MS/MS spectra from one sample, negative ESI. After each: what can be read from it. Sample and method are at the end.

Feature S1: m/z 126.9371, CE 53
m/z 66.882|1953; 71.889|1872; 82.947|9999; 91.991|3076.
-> Reads as inorganic or metal-containing ion. Retention 12.2 min.

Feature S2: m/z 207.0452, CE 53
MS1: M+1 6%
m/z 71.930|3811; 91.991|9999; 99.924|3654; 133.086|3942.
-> Best ion formula, uncertain: C14H7O2-. Some main peaks are unassigned, so the spectrum may be mixed. Retention 12.2 min.

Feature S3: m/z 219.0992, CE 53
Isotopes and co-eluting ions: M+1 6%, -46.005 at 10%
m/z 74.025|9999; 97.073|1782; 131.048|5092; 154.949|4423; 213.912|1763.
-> Best ion formula, uncertain: C8H15N2O5-. A better scan would help confirm this. Retention 12.2 min.

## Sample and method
Mass spectrometer: Thermo Q Exactive Orbitrap
Run type: pooled QC
Sample: treatment group: Quality Control; chromatography: HILIC; Merck SeQuant ZIC-HILIC (150 x 2.1 mm, 5 µm); sample source: Quality Control
Dataset: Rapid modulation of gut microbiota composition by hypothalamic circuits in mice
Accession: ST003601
